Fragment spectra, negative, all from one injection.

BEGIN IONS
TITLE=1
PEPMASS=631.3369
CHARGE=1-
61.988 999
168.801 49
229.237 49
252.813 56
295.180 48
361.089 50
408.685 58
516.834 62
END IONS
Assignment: Ranked ion formulas (unconfirmed): C30H52N2O10P- (55% of fragment height). Eluted at 5.7 min. Energy setting: 30.

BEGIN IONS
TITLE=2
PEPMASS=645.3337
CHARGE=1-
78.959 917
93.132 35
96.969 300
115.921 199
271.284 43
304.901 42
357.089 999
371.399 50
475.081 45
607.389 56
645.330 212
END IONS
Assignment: Ranked ion formulas (unconfirmed): C39H50O6P- (59% of fragment height). Eluted at 6.6 min. Energy setting: 30.

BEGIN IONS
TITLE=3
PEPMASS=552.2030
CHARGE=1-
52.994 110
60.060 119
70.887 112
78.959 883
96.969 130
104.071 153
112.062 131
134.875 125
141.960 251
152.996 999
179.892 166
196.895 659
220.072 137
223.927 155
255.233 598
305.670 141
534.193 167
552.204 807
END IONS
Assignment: Losses from the precursor: H2O to 534.193. Eluted at 6.4 min. Energy setting: 30.

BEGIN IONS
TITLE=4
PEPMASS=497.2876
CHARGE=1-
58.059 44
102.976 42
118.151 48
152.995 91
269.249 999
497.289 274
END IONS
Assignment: C23H46O9P-; most likely C23H47O9P as [M-H]-. No structure assigned. Class: Glycerophospholipids. A better scan would help confirm this. Confidence 0.91. Eluted at 6.3 min. Energy setting: 30.
Peaks:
  497.289: C23H46O9P- (precursor)
  269.249: C17H33O2-
  152.995: C3H6O5P-

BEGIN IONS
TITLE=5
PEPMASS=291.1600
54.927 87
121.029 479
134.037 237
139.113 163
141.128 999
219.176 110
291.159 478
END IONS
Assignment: Tentatively 2-nonoxycarbonylbenzoic acid, CCCCCCCCCOC(=O)c1ccccc1C(=O)O or a related isomer (C17H24O4, [M-H]-). Class: Benzene and substituted derivatives. Confidence 0.52. Eluted at 5.4 min. Energy setting: 30.
Peaks:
  291.159: C17H23O4- (precursor)
  219.176: C15H23O- loss of C2O3
  141.128: C9H17O-
  139.113: C9H15O-
  134.037: C8H6O2-•
  121.029: C7H5O2-
Structure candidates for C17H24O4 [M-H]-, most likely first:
  2-nonoxycarbonylbenzoic acid, CCCCCCCCCOC(=O)c1ccccc1C(=O)O (0.27)
  monoisononyl phthalate, CC(C)CCCCCCOC(=O)c1ccccc1C(=O)O (0.20)
  none of these (0.53)

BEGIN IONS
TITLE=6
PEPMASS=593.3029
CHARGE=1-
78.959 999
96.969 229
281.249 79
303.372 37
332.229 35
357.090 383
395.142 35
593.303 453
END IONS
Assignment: Ranked ion formulas (unconfirmed): C35H46O6P- (87% of fragment height). The first would be C35H47O6P as [M-H]-. If C35H46O6P-: fragments: 357.090 C19H18O5P-, 281.249 C18H33O2-, 96.969 H2O4P-, 78.959 O3P-. Eluted at 5.8 min. Energy setting: 30.

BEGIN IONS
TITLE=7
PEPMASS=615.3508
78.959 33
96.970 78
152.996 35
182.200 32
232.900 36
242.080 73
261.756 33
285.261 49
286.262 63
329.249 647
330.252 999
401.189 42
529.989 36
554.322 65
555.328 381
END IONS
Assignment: The ion is C31H53NO9P-. The selected precursor is its M+1 isotope peak. Eluted at 5.4 min. Energy setting: 30.

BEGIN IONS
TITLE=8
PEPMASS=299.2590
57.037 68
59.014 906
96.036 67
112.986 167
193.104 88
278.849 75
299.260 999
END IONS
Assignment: C18H35O3-; most likely C18H36O3 as [M-H]-. No structure assigned. A better scan would help confirm this. Confidence 0.75. Eluted at 6.1 min. Energy setting: 30.
Peaks:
  299.260: C18H35O3- (precursor)
  59.014: C2H3O2-
Structure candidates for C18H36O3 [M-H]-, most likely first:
  3-hydroxyoctadecanoate, CCCCCCCCCCCCCCCC(O)CC(=O)O (0.28)
  none of these (0.72)

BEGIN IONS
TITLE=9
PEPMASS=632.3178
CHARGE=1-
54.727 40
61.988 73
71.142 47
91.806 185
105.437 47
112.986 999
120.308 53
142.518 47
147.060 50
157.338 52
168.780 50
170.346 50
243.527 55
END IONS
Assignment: The ion is C28H52NNaO11P-. Another ion of the same compound would help confirm this. Confidence 0.96. Eluted at 5.5 min. Energy setting: 30.
Peaks:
  112.986: C2H2NaO4-

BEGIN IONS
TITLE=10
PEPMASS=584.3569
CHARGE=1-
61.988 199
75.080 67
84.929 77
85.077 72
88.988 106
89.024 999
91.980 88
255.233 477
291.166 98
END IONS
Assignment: Best ion formula, uncertain: C27H55NO10P-. Another ion of the same compound would help confirm this. Confidence 0.74. Eluted at 6.3 min. Energy setting: 30.
Peaks:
  255.233: C16H31O2-
  89.024: C3H5O3-
  88.988: C2HO4-

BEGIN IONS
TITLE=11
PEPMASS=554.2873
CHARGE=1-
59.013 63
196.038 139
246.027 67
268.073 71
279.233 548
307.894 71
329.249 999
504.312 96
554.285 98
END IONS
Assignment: Ranked ion formulas (unconfirmed): C30H40N3O7- (76% of fragment height). The first would be C30H41N3O7 as [M-H]-. If C30H40N3O7-: main product ions: 329.249 C22H33O2-, 279.233 C18H31O2-, 268.073 C14H10N3O3-, 59.013 C2H3O2-. Eluted at 5.8 min. Energy setting: 30.

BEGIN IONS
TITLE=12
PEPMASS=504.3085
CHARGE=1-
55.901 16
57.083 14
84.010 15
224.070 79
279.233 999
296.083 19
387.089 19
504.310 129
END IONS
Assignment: Best ion formula, uncertain: C25H47NO7P-. Another ion of the same compound would help confirm this. Confidence 0.89. Eluted at 5.5 min. Energy setting: 30.
Peaks:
  504.310: C25H47NO7P- (precursor)
  279.233: C18H31O2-
  224.070: C7H15NO5P-

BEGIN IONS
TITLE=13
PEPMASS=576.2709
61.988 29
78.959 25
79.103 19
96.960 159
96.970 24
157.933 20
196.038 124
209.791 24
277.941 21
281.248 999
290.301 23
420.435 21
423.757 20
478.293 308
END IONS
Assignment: Losses from the precursor: H3PO4 to 478.293. Ranked ion formulas (unconfirmed): C23H48NO11P2- (70% of fragment height). If C23H48NO11P2-: peaks explained: 478.293 C23H45NO7P-, 281.248 C18H33O2-, 196.038 C5H11NO5P-. Eluted at 6.5 min. Energy setting: 30.

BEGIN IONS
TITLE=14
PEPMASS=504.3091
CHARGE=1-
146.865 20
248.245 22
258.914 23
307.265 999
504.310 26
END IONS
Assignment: Likely the lipid LPE 20:2 (C25H48NO7P, [M-H]-). Confidence 0.78. Eluted at 6.6 min. Energy setting: 30.
Peaks:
  504.310: C25H47NO7P- (precursor)
  307.265: C20H35O2-

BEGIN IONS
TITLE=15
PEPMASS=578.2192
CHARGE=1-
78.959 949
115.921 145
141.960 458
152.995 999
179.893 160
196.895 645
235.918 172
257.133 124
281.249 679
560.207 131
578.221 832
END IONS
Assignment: Losses from the precursor: H2O to 560.207. Ranked ion formulas (unconfirmed): C25H41NO10PS- (63% of fragment height). Eluted at 6.5 min. Energy setting: 30.

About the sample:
Acquired on: Thermo Q Exactive Orbitrap
Method: negative mode
Run type: pooled QC
This injection: sample source: Heart; material: Heart; genotype: WT; treatment: High Fat Diet
Title: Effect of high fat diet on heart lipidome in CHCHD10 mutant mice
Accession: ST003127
